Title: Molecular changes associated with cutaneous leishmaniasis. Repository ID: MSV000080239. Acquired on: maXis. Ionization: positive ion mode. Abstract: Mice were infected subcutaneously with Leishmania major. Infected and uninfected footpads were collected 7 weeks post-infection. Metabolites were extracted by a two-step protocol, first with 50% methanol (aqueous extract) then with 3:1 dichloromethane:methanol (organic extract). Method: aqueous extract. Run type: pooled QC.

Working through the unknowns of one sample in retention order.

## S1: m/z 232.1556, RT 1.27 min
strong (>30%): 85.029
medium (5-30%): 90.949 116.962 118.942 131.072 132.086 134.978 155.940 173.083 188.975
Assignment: Composition C11H22NO4+; not identified further. A better scan would help confirm this. Some main peaks are unassigned, so the spectrum may be mixed.

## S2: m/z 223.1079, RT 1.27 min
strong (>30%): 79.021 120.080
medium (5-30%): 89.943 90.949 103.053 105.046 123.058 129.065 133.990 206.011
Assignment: Tentative composition C11H15N2O3+. Some main peaks are unassigned, so the spectrum may be mixed.

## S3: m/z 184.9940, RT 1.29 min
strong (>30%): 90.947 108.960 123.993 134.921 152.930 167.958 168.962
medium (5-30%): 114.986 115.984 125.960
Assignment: Reads as inorganic or metal-containing ion. A better scan would help confirm this.

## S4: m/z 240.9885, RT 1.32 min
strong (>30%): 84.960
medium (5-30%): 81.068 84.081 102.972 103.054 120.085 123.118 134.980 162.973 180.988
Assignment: Reads as inorganic or metal-containing ion. A better scan would help confirm this.

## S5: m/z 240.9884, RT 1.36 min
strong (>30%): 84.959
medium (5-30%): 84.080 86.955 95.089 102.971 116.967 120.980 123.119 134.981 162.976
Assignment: Reads as inorganic or metal-containing ion. A better scan would help confirm this.

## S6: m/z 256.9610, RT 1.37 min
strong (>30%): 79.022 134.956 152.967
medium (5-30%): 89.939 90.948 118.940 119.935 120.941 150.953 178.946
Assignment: Reads as inorganic or metal-containing ion.

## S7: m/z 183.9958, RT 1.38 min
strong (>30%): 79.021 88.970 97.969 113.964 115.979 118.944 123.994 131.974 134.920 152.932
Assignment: Reads as inorganic or metal-containing ion. A better scan would help confirm this.

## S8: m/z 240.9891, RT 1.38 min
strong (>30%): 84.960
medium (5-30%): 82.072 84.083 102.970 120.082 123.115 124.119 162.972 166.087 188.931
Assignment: Reads as inorganic or metal-containing ion. A better scan would help confirm this.

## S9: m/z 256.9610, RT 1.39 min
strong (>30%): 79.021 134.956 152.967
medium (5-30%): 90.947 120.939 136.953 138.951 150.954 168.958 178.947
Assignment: Reads as inorganic or metal-containing ion.

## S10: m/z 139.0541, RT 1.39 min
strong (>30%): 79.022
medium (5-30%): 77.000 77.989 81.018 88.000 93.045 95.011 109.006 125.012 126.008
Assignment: Formula candidates: C3H11N2O2S+ (score 0.10, explains 37%). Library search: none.

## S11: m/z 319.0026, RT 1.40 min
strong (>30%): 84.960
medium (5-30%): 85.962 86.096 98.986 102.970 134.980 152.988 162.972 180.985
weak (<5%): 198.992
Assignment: Reads as inorganic or metal-containing ion. A better scan would help confirm this.

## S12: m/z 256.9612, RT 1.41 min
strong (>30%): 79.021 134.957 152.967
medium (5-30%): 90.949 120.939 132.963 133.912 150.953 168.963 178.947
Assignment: Reads as inorganic or metal-containing ion.

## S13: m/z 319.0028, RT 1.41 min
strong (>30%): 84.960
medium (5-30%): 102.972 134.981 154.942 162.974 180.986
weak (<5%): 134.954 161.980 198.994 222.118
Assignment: Reads as inorganic or metal-containing ion. A better scan would help confirm this.

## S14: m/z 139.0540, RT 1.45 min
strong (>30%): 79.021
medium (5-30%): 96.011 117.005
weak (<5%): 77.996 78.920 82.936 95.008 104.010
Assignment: Formula candidates: C3H11N2O2S+ (score 0.20, explains 44%). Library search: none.

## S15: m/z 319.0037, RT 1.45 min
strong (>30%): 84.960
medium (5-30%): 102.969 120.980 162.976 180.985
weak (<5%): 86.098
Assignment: Reads as inorganic or metal-containing ion. A better scan would help confirm this.

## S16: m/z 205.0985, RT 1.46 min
strong (>30%): 84.959 91.055 [C7H7+] 115.056 [C9H7+] 117.071 [C9H9+] 118.066 [C8H8N+] 130.065 [C9H8N+] 143.073 146.062 188.070 [C11H10NO2+]
medium (5-30%): 189.079
Assignment: Composition C11H13N2O2+; not identified further.

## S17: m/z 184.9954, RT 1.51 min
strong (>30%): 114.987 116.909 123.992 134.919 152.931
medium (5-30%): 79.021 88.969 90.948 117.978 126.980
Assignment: Reads as inorganic or metal-containing ion. A better scan would help confirm this.

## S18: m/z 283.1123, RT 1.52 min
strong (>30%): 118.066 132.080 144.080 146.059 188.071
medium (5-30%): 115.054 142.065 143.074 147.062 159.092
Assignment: Formula candidates: C13H19N2O3S+ (score 0.13, explains 93%). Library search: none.

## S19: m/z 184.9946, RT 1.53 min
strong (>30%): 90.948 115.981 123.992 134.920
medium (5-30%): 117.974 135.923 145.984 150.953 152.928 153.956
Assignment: Reads as inorganic or metal-containing ion. A better scan would help confirm this.

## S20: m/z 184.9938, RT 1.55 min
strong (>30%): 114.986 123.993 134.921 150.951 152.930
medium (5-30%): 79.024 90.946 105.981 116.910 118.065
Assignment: Reads as inorganic or metal-containing ion. A better scan would help confirm this.

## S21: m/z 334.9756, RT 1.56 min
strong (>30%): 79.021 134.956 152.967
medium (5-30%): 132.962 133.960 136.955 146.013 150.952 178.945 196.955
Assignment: Reads as inorganic or metal-containing ion.

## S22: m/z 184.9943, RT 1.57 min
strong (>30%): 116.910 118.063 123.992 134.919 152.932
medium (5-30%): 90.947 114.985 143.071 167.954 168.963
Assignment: Reads as inorganic or metal-containing ion. A better scan would help confirm this.

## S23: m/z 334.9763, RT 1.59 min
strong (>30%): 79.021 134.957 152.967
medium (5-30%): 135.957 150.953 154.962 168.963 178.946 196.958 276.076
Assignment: Reads as inorganic or metal-containing ion. A better scan would help confirm this.

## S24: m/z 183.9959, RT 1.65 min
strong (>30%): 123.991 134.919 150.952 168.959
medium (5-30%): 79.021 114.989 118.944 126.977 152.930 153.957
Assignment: Reads as inorganic or metal-containing ion. A better scan would help confirm this.

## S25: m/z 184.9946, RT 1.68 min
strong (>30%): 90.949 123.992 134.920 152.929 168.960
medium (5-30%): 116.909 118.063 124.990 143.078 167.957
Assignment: Reads as inorganic or metal-containing ion. A better scan would help confirm this.

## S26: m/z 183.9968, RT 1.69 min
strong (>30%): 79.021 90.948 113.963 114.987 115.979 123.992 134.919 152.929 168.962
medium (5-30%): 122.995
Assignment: Reads as inorganic or metal-containing ion. A better scan would help confirm this.

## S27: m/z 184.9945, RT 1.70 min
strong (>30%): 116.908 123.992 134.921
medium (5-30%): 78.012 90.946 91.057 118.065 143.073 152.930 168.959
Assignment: Reads as inorganic or metal-containing ion. A better scan would help confirm this.

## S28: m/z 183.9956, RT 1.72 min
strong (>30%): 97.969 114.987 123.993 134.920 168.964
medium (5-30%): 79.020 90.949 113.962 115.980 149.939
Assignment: Reads as inorganic or metal-containing ion.

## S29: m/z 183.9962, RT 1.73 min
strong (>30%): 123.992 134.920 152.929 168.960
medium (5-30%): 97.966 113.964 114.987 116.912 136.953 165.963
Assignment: Reads as inorganic or metal-containing ion. A better scan would help confirm this.

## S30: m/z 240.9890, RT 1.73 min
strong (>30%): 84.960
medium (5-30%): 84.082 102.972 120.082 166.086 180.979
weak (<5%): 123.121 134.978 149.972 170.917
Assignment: Reads as inorganic or metal-containing ion.

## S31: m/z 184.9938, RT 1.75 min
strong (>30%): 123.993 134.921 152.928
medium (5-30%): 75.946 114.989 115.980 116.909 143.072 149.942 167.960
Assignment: Reads as inorganic or metal-containing ion. A better scan would help confirm this.

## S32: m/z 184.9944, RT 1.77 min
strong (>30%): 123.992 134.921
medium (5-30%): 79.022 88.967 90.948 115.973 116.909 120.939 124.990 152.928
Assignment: Reads as inorganic or metal-containing ion. A better scan would help confirm this.

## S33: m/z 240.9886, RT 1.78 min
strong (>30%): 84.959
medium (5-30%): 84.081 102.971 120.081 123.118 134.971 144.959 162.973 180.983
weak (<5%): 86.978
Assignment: Reads as inorganic or metal-containing ion.

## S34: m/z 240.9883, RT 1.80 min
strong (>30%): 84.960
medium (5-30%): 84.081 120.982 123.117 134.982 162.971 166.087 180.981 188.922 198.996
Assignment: Reads as inorganic or metal-containing ion.
